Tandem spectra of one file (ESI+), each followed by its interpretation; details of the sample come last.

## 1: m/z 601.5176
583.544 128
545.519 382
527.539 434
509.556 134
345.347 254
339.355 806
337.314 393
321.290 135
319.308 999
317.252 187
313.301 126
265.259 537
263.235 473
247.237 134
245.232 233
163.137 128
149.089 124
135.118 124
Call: Best ion formula, uncertain: C39H69O4+. tR 1676 s.

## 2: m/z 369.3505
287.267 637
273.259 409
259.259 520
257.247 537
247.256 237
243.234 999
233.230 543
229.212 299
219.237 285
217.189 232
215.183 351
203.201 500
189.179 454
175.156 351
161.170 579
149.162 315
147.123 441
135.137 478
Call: Composition C27H45+; not identified further. This scan alone may not settle the call. Some main peaks are unassigned, so the spectrum may be mixed. tR 1677 s.

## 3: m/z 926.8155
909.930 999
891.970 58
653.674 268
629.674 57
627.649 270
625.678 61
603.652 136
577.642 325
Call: Composition C59H108NO6+; not identified further. This scan alone may not settle the call. Some main peaks are unassigned, so the spectrum may be mixed. tR 1680 s.

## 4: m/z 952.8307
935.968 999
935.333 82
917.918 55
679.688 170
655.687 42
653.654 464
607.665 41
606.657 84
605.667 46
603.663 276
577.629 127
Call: Composition C61H110NO6+; not identified further. This scan alone may not settle the call. tR 1681 s.

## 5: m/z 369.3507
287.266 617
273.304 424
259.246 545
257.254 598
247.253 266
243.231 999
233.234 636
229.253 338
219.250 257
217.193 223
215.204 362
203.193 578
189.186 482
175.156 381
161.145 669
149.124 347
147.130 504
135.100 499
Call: Best ion formula, uncertain: C27H45+. This scan alone may not settle the call. Some main peaks are unassigned, so the spectrum may be mixed. tR 1684 s.

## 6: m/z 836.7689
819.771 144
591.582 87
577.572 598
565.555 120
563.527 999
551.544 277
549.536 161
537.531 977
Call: Best ion formula, uncertain: C52H102NO6+. This scan alone may not settle the call. tR 1684 s.

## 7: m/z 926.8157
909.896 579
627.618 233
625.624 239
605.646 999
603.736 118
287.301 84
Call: Best ion formula, uncertain: C59H108NO6+. Estimated probability 0.90. tR 1688 s.

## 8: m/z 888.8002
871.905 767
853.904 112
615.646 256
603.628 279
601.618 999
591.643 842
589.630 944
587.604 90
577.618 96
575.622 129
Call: Best ion formula, uncertain: C56H106NO6+. Likely class: Glycerolipids. This scan alone may not settle the call. Estimated probability 0.90. tR 1689 s.
Fragment ions: m/z 589.630 C41H81O+; m/z 591.643 C41H83O+; m/z 615.646 C43H83O+

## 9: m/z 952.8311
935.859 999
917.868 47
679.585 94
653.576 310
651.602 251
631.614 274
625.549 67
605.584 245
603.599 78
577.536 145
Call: Best ion formula, uncertain: C61H110NO6+. tR 1689 s.

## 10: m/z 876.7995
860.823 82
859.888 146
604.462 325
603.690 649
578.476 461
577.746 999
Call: Composition C55H106NO6+; not identified further. This scan alone may not settle the call. tR 1689 s.

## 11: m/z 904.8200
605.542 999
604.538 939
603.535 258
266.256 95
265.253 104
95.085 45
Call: Best ion formula, uncertain: C57H108NO6+. What was isolated is the M+2 isotope of that ion. tR 1693 s.

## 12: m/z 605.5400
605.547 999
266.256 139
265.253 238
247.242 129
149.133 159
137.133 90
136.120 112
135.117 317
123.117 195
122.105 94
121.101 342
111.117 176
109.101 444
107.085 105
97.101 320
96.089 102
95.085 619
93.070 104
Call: Fragments with one fitting formula: 149.133 C11H17+, 137.133 C10H17+, 135.117 C10H15+, 123.117 C9H15+, 121.101 C9H13+, 111.117 C8H15+, 109.101 C8H13+, 107.085 C8H11+, 97.101 C7H13+, 95.085 C7H11+, 93.070 C7H9+. Formula candidates: C41H69N2O+, score 0.33. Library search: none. tR 1699 s.

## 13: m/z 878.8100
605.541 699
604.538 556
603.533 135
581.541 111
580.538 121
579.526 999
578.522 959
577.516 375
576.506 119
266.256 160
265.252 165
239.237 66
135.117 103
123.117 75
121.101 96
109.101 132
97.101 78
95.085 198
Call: Best ion formula, uncertain: C55H106NO6+. What was isolated is the M+2 isotope of that ion. tR 1701 s.

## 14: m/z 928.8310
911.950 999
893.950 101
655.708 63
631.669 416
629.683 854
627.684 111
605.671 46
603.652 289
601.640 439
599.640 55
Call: Best ion formula, uncertain: C59H110NO6+. This scan alone may not settle the call. tR 1701 s.

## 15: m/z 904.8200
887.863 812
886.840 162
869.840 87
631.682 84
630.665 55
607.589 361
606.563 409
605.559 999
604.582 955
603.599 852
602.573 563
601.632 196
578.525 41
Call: Best ion formula, uncertain: C57H108NO6+. What was isolated is the M+2 isotope of that ion. tR 1703 s.

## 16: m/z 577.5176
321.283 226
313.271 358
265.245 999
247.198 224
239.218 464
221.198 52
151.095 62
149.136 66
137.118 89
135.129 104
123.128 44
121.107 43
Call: Composition C37H69O4+; not identified further. This scan alone may not settle the call. tR 1703 s.

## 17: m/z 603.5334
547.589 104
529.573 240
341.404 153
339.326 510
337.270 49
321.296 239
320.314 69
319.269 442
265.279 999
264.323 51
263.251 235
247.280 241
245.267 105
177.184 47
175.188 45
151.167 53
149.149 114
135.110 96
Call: Best ion formula, uncertain: C39H71O4+. tR 1703 s.

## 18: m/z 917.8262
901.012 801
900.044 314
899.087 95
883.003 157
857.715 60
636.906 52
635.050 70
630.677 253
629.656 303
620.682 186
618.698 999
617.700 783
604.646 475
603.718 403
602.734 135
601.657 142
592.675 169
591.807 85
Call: Best ion formula, uncertain: C57H109N2O6+. This ion alone may not settle the call. tR 1703 s.

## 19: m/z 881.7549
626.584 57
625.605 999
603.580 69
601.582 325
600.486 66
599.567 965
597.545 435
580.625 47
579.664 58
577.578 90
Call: Composition C55H102NaO6+; not identified further. This scan alone may not settle the call. tR 1705 s.

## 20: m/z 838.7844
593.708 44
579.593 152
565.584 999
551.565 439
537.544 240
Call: Best ion formula, uncertain: C52H104NO6+. tR 1708 s.

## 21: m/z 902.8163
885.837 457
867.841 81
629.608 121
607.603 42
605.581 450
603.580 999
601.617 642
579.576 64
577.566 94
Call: Composition C57H108NO6+; not identified further. tR 1709 s.

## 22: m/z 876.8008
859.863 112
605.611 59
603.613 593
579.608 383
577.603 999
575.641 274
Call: Best ion formula, uncertain: C55H106NO6+. This scan alone may not settle the call. tR 1709 s.

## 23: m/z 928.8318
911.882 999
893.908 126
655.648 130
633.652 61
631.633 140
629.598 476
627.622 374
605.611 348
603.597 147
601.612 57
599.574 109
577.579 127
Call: Best ion formula, uncertain: C59H110NO6+. This scan alone may not settle the call. tR 1710 s.

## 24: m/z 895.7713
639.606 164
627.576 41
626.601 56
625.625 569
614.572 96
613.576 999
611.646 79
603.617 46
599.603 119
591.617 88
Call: Ion C56H104NaO6+, likely [M+Na]+ of C56H104O6; structure open. This scan alone may not settle the call. Estimated probability 0.92. tR 1711 s.
Fragment ions: m/z 613.576 C38H77O5+; m/z 625.625 C42H82NaO+

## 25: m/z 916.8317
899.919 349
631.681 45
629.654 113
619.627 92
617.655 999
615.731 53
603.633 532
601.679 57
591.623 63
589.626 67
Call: Composition C58H110NO6+; not identified further. tR 1712 s.

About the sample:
MS platform: LTQ Velos ETD
Preparation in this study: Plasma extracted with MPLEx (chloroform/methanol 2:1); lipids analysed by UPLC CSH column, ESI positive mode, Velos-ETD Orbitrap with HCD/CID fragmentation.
Sample metadata: run type: pooled QC; method: LC-MS/MS lipidomics, positive mode
Dataset: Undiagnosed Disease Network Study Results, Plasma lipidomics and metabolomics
